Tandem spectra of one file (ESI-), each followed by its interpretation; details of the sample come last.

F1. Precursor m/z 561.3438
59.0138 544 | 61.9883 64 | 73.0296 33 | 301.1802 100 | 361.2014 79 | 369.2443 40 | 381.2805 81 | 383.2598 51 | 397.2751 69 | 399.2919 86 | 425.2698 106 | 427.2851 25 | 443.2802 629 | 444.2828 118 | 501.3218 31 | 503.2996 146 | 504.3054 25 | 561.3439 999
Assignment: Ion formula probably C32H49O8-. (p = 0.80). Collision energy 27.5.
Peak assignments: m/z 59.0138 C2H3O2-; m/z 73.0296 C3H5O2-; m/z 301.1802 C19H25O3-; m/z 361.2014 C21H29O5-; m/z 369.2443 C24H33O3-; m/z 381.2805 C26H37O2-; m/z 383.2598 C25H35O3-; m/z 397.2751 C26H37O3-; m/z 399.2919 C26H39O3-; m/z 425.2698 C27H37O4-; m/z 443.2802 C27H39O5-; m/z 501.3218 C30H45O6- (loss of C2H4O2); m/z 561.3439 C32H49O8- precursor

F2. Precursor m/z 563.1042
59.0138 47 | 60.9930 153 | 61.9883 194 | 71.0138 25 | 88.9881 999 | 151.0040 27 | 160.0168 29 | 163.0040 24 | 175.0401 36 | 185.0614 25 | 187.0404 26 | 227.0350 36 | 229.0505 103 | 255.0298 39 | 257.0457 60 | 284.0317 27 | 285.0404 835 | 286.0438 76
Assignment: Ion formula probably C25H23O15-. (p = 0.83). Collision energy 27.5.
Peak assignments: m/z 59.0138 C2H3O2-; m/z 60.9930 CHO3-; m/z 88.9881 C2HO4-; m/z 229.0505 C13H9O4-; m/z 257.0457 C14H9O5-; m/z 285.0404 C15H9O6-

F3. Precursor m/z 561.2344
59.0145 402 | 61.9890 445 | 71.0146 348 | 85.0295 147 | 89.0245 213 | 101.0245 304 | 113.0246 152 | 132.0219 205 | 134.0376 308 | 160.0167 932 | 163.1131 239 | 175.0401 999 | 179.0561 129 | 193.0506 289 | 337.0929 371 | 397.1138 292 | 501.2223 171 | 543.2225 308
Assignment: Ion formula probably C29H37O11-. (p = 0.78). Collision energy 27.5.
Peak assignments: m/z 59.0145 C2H3O2-; m/z 71.0146 C3H3O2-; m/z 85.0295 C4H5O2-; m/z 89.0245 C3H5O3-; m/z 101.0245 C4H5O3-; m/z 113.0246 C5H5O3-; m/z 134.0376 C8H6O2-•; m/z 163.1131 C11H15O-; m/z 175.0401 C10H7O3-; m/z 179.0561 C6H11O6-; m/z 193.0506 C10H9O4-; m/z 337.0929 C16H17O8-; m/z 397.1138 C18H21O10-; m/z 543.2225 C29H35O10- (loss of H2O)
